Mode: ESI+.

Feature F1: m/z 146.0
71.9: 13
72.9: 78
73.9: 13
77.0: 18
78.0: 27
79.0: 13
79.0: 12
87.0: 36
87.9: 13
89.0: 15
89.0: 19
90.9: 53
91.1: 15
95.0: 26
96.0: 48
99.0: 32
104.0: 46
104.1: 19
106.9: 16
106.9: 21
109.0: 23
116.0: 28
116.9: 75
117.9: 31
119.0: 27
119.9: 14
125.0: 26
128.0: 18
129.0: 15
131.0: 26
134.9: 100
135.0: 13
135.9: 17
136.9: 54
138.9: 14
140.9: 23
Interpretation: Reads as inorganic or metal-containing ion. This scan alone may not settle the call. (p = 0.77). Retention 1.8 min.

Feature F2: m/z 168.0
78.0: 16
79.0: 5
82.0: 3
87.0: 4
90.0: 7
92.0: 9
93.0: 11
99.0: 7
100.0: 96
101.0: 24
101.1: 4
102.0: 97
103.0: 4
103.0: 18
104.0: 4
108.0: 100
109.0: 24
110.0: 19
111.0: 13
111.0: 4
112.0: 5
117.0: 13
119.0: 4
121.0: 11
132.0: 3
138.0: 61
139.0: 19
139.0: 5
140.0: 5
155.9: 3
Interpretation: Probably not a sample metabolite as such: magnesium adduct ion, MgC5H8N2OS+. (p = 0.67). Retention 2.2 min.

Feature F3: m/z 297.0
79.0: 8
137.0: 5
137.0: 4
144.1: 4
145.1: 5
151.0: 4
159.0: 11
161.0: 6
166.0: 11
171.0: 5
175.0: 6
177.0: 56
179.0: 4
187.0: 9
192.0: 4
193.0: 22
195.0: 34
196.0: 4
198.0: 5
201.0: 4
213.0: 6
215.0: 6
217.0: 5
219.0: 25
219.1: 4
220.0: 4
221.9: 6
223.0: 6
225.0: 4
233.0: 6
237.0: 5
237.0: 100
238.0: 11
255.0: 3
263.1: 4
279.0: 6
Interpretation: Reads as inorganic or metal-containing ion. (p = 0.80). Retention 2.3 min.

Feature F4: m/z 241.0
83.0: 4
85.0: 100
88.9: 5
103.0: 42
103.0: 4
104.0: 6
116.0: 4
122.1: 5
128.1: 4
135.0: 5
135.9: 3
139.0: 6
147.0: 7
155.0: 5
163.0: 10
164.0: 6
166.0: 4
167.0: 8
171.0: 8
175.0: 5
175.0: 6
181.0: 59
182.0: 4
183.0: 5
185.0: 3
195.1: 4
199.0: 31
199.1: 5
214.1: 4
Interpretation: Reads as inorganic or metal-containing ion. This scan alone may not settle the call. (p = 0.75). Retention 2.4 min.

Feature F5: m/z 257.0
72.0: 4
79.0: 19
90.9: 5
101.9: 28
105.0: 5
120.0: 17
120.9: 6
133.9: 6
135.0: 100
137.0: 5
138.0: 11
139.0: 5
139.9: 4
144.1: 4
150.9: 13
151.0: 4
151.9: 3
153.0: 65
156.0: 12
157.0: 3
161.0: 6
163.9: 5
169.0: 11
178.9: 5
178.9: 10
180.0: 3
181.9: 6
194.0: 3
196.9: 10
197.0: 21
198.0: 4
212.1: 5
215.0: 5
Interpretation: Reads as inorganic or metal-containing ion. This scan alone may not settle the call. (p = 0.70). Retention 2.4 min.

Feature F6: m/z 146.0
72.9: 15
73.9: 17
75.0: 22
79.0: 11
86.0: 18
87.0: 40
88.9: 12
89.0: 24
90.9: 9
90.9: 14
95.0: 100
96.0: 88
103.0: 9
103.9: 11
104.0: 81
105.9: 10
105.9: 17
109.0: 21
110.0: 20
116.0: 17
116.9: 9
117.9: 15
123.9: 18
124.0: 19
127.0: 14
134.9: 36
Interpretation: Reads as inorganic or metal-containing ion. This scan alone may not settle the call. (p = 0.69). Retention 2.8 min.

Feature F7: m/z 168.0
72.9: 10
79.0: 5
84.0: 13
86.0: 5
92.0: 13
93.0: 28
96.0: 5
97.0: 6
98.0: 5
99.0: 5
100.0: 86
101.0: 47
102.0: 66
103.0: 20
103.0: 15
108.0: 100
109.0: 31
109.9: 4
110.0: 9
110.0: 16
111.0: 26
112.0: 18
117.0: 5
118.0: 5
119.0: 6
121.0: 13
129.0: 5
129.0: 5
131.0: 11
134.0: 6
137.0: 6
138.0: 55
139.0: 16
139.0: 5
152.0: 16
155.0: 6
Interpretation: Probably not a sample metabolite as such: magnesium adduct ion, MgC5H8N2OS+. (p = 0.67). Retention 3.0 min.

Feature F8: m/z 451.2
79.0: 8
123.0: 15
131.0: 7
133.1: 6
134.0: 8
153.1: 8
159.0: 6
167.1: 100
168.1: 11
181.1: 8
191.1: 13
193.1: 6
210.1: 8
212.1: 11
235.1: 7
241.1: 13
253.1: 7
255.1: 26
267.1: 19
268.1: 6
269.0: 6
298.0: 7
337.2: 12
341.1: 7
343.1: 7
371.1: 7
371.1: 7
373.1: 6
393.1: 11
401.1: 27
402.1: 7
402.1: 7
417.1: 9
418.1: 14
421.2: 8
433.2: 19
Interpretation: Ion formula probably C26H27O7+. (p = 0.59). Retention 3.0 min.
Possible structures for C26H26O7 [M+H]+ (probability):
  COc1cc(C2Oc3cc(OC)c4c(c3C2CO)CCc2cc(O)ccc2-4)cc(OC)c1O: 16%
  COc1cc(C2Oc3cc(OC)c4c(c3CC2O)CCc2cc(O)ccc2-4)cc(OC)c1O: 6%
  COc1cc(C2COc3cc(OC)c4c(c3C2O)CCc2cc(O)ccc2-4)cc(OC)c1O: 4%
  COc1cc(C2COc3cc4c(cc3C2O)-c2c(cc(O)cc2OC)CC4)cc(OC)c1O: 3%
  none of these: 71%

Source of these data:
Acquired on: Maxis II HD Bruker q-TOF
Run type: standard
Dataset: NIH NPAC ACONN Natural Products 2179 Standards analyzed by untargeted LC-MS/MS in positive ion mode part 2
